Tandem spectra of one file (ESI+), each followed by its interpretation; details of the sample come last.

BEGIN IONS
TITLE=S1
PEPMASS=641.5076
237.2207 100 C16H29O+
294.2418 45 C18H32NO2+
266.2455 43
145.0607 33 C5H9N2O3+
106.0505 21 C3H8NO3+
312.2554 15 C21H32N2+•
381.2753 13 C21H37N2O4+
238.2277 12
399.2888 10
267.2522 8
219.2102 8 C16H27+
330.2637 7 C18H36NO4+
295.2446 7
382.2769 6
284.2605 5
163.0711 5 C5H11N2O4+
313.2563 5
187.0736 4
END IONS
C36H69N2O7+; most likely C36H68N2O7 as [M+H]+. No structure assigned. Likely class: Carboxylic acids and derivatives. It comes off at 14.9 min.
Possible structures for C36H68N2O7 [M+H]+ (probability): Topostin D (D640), CCCCCCCCCCCCCC(CC(=O)NCC(=O)NC(CO)C(=O)O)OC(=O)CCCCCCCCCCCC(C)C (21%) | CC(C)CCCCCCCCCCCC(=O)OC(CCCCCCCCCCC(C)C)CC(=O)NCC(=O)NC(CO)C(=O)O (20%) | NAGlySer 15:0/16:0, CCCCCCCCCCCCCCC(=O)OC(CCCCCCCC)CCCCCCC(=O)NCC(=O)NC(CO)C(=O)O (13%) | none of these (46%)

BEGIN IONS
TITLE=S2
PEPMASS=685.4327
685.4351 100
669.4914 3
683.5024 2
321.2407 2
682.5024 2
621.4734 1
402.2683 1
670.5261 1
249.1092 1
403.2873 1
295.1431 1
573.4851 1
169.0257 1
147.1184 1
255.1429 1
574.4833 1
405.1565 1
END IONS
Composition C42H63NaO4P+; not identified further. This ion alone may not settle the call. It comes off at 16.4 min.

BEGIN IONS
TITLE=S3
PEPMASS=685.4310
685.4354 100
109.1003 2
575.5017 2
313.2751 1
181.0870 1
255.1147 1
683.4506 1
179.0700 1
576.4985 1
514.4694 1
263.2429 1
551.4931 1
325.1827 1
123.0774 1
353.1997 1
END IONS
Ion formula probably C42H63NaO4P+. This ion alone may not settle the call. It comes off at 15.1 min.

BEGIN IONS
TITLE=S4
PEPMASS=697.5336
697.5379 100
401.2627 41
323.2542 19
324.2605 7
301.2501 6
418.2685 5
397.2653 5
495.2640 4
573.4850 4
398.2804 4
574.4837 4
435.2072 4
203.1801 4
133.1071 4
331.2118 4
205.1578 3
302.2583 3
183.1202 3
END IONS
Ion formula probably C42H74NaO6+. This ion alone may not settle the call. It comes off at 15.4 min.

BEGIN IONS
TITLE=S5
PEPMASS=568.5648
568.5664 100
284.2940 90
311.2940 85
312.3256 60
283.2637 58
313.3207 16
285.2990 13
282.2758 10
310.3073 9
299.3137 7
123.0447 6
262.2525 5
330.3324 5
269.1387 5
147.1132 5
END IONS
Tentative formulas, best first: C36H74NO3+ 0.52. Top candidate: [M+H]+ of C36H73NO3. If C36H74NO3+: fragments: 312.3256 C20H42NO+, 311.2940 C20H39O2+, 284.2940 C18H38NO+, 262.2525 C18H32N+. It comes off at 14.8 min.

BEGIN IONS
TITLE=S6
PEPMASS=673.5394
357.2778 100 C24H37O2+
299.2576 42 C18H35O3+
358.2781 20
211.1514 14
281.2441 14
245.2234 13
141.1256 12
247.1708 11
147.1192 11
201.1637 11 C15H21+
149.1342 10
253.2509 10 C17H33O+
321.2566 10 C24H33+
133.1024 10
175.1481 9 C13H19+
339.2693 9
161.1345 9
123.1149 9
END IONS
Composition C42H73O6+; not identified further. A better scan would help confirm this. It comes off at 15.5 min.

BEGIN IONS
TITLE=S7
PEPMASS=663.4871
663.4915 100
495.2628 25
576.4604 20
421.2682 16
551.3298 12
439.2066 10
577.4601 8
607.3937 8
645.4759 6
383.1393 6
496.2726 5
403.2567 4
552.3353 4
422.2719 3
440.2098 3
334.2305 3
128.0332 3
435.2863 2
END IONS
Ion formula probably C36H68N2NaO7+. It comes off at 15.0 min.

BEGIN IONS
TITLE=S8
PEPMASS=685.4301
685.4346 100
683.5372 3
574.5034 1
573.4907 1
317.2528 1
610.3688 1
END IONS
Ion formula probably C42H63NaO4P+. This ion alone may not settle the call. It comes off at 15.9 min.

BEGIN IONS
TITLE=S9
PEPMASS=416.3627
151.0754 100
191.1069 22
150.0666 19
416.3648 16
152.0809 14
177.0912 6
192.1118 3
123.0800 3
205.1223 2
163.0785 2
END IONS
Tentative formulas, best first: C24H51NO2P+ 0.10. Small ions: 151.0754 C9H11O2+. It comes off at 15.8 min.

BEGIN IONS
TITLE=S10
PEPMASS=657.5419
357.2787 100 C24H37O2+
358.2845 39
201.1637 15 C15H21+
247.1678 13 C16H23O2+
265.2424 12
119.0857 10 C9H11+
215.1846 10
247.2474 10
261.1821 10
275.2085 10
655.4874 10
355.2701 10
109.0952 10
245.1488 10
359.2849 10
149.1330 10 C11H17+
177.1652 9
163.1481 9 C12H19+
END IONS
Likely CCCCCCCCC=CCCCCCCCC(=O)OC1CCC2(C)C(CCC3C2CC(O)C2(C)C(C(C)CCC(=O)O)CCC32)C1 or a close isomer (C42H72O5, [M+H]+). Likely class: Steroids and steroid derivatives. It comes off at 14.9 min.
Possible structures for C42H72O5 [M+H]+ (probability): CCCCCCCCC=CCCCCCCCC(=O)OC1CCC2(C)C(CCC3C2CC(O)C2(C)C(C(C)CCC(=O)O)CCC32)C1 (24%) | CCCCCCCCC=CCCCCCCCC(=O)OC1CCC2(C)C(C1)CC(O)C1C2CCC2(C)C(C(C)CCC(=O)O)CCC12 (in silico) (6%) | CCCCCCCCC=CCCCCCCCC(=O)OC1CC2CC(O)CCC2(C)C2CCC3(C)C(C(C)CCC(=O)O)CCC3C12 (5%) | none of these (65%)

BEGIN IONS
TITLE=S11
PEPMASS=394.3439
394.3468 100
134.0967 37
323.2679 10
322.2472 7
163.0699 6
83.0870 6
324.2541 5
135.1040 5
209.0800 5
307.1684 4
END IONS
Likely DODPA, CC(C)(C)CC(C)(C)c1ccc(Nc2ccc(C(C)(C)CC(C)(C)C)cc2)cc1 (C28H43N, [M+H]+). It comes off at 15.0 min.

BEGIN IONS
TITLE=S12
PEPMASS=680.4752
495.2663 100 C30H40O4P+
551.3281 93 C34H48O4P+
607.3909 69 C38H56O4P+ (loss of C4H11N)
439.2014 38 C26H32O4P+
552.3320 32
496.2676 30
663.4532 28 C42H64O4P+ (loss of NH3)
608.3950 27
677.5023 13
664.4549 12
678.5076 12
497.2736 6
440.2072 6
553.3231 5
590.4720 4
383.1416 4
665.4572 4
610.4020 3
END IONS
Likely Tris(2,4-di-tert-butylphenyl)phosphate, CC(C)(C)c1ccc(OP(=O)(Oc2ccc(C(C)(C)C)cc2C(C)(C)C)Oc2ccc(C(C)(C)C)cc2C(C)(C)C)c(C(C)(C)C)c1 (C42H63O4P, [M+NH4]+). Likely class: Organic phosphoric acids and derivatives. It comes off at 15.2 min.
Possible structures for C42H63O4P [M+NH4]+ (probability): Tris(2,4-di-tert-butylphenyl)phosphate, CC(C)(C)c1ccc(OP(=O)(Oc2ccc(C(C)(C)C)cc2C(C)(C)C)Oc2ccc(C(C)(C)C)cc2C(C)(C)C)c(C(C)(C)C)c1 (84%) | none of these (16%)

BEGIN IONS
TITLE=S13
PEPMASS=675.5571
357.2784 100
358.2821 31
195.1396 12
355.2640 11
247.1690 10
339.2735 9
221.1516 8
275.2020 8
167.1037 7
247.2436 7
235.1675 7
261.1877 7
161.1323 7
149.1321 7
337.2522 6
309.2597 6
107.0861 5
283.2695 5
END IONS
Small ions: 161.1323 C12H17+, 149.1321 C11H17+. It comes off at 15.0 min.

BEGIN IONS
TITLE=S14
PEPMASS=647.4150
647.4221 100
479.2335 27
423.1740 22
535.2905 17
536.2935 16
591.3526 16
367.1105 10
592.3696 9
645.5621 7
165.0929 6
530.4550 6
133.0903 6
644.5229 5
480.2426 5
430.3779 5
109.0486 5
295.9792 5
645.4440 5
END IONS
Neutral losses: C4H8 to 591.3526. Small ions: 109.0486 C3H9O4+. It comes off at 15.5 min.

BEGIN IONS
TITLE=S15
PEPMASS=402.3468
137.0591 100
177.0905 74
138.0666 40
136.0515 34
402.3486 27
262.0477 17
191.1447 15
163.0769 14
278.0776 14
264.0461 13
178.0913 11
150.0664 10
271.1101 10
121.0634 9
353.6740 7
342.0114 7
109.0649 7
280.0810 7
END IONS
Tentative formulas, best first: C23H49NO2P+ 0.10. Small ions: 109.0649 C7H9O+. It comes off at 15.3 min.

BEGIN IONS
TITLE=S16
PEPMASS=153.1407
153.1371 100 C9H17N2+ (precursor)
96.0802 19 C6H10N+ (loss of C3H7N)
111.0932 15
125.1076 6 C7H13N2+ (loss of C2H4)
96.0403 5
END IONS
Ion formula probably C9H17N2+. It comes off at 16.5 min.

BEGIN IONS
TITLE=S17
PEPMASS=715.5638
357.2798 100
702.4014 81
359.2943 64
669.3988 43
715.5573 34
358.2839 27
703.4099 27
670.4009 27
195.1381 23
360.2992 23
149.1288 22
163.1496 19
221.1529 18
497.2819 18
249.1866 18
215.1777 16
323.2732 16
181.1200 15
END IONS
Not annotated. It comes off at 15.8 min.

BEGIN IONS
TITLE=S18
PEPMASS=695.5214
695.5236 100 C42H72NaO6+ (precursor)
321.2406 72 C20H33O3+
401.2560 11
322.2465 9
301.2583 8
135.1199 6
551.3309 6
569.3050 5
625.3644 4
95.0837 4
513.2366 4
591.3527 4
415.2440 4 C23H36NaO5+
147.1155 4 C11H15+
233.1776 4
323.2411 4 C16H35O6+
284.3036 4
548.3741 4
END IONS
Ion formula probably C42H72NaO6+. This ion alone may not settle the call. It comes off at 15.5 min.

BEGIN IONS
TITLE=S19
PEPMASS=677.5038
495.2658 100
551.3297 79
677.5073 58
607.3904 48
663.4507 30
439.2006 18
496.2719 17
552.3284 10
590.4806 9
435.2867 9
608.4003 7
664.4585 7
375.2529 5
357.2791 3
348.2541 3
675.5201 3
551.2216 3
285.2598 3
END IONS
Composition C37H70N2NaO7+; not identified further. This ion alone may not settle the call. Much of the strong signal is not assigned to this ion. It comes off at 15.3 min.

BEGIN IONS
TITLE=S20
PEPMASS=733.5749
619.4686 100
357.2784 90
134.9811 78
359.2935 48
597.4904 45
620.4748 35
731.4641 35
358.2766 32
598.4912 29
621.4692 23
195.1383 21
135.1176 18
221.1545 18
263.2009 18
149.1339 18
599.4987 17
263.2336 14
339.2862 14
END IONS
Ion formula probably C48H77O5+. It comes off at 15.7 min.

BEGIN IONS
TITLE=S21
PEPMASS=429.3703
165.0913 100 C10H13O2+
191.1068 28 C12H15O2+
177.0915 22
205.1229 20
163.1106 18 C11H15O+
149.0967 18
219.1380 15 C14H19O2+
175.1113 11 C12H15O+
166.0971 9
137.0964 7 C9H13O+
429.3740 7 C29H49O2+ (precursor)
201.1252 6
187.1109 5 C13H15O+
203.1071 5
233.1524 5 C15H21O2+
173.1332 5
177.1280 4
178.0945 4
END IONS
C29H49O2+; most likely C29H48O2 as [M+H]+. No structure assigned. Likely class: Prenol lipids. It comes off at 15.3 min.
Possible structures for C29H48O2 [M+H]+ (probability): C=C(C)CCCC(C)CCCC(C)CCCC1(C)CCc2c(C)c(O)c(C)c(C)c2O1 (30%) | C=C(C)C(CCC(C)CCCC(C)C)CCC1(C)CCc2c(C)c(O)c(C)c(C)c2O1 (3%) | none of these (67%)

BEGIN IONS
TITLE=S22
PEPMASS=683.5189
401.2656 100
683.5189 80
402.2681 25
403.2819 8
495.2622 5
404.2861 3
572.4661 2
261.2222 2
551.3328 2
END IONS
C41H72NaO6+; most likely C41H72O6 as [M+Na]+. No structure assigned. A better scan would help confirm this. It comes off at 16.9 min.

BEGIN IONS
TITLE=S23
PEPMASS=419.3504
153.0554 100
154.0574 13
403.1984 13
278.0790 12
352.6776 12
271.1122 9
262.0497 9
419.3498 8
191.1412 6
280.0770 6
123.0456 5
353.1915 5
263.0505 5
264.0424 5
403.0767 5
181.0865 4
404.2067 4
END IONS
Ion formula probably C27H47O3+. A better scan would help confirm this. It comes off at 15.4 min.

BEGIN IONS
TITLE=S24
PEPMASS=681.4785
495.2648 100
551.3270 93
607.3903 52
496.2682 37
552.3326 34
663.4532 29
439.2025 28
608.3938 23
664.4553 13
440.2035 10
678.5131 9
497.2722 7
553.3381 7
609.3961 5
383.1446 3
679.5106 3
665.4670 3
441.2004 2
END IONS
Likely Tris(2,4-di-tert-butylphenyl)phosphate, CC(C)(C)c1ccc(OP(=O)(Oc2ccc(C(C)(C)C)cc2C(C)(C)C)Oc2ccc(C(C)(C)C)cc2C(C)(C)C)c(C(C)(C)C)c1 (C42H63O4P, [M+NH4]+). Likely class: Organic phosphoric acids and derivatives. The selected precursor is its M+1 isotope peak. It comes off at 15.3 min.

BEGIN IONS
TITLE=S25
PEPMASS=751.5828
357.2786 100 C24H37O2+
358.2820 21
359.2927 13 C24H39O2+
325.2061 9
175.1476 9 C13H19+
339.2737 8
221.1609 6
149.1312 6 C11H17+
360.2988 5
475.2146 5
473.2026 5
627.4597 5 C39H63O6+
249.1888 4
247.1694 4 C16H23O2+
177.1678 4
156.9640 4
583.3319 4
709.3818 4
END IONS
Ion formula probably C48H79O6+. A better scan would help confirm this. It comes off at 15.8 min.

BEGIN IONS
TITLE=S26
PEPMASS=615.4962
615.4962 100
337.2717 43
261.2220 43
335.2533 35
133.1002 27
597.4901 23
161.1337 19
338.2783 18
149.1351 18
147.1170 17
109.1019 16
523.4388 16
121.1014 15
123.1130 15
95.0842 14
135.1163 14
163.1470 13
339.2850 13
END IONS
Composition C39H67O5+; not identified further. A better scan would help confirm this. It comes off at 14.9 min.

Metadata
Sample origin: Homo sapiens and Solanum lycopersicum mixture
Acquired on: maXis
Study design: Benchmark dataset of defined mixtures of four extracts (NIST human serum, two human fecal samples, tomato seedling) at different ratios, run in triplicate. Three chromatographic conditions were run on a qTOF to test ordination methods.
This injection: extract: 70/30 methanol/water, SPE Oasis HLB; serum percent: 20; material: mixture of human serum (NIST SRM 1950), human fecal extracts and tomato seedling extract
Study: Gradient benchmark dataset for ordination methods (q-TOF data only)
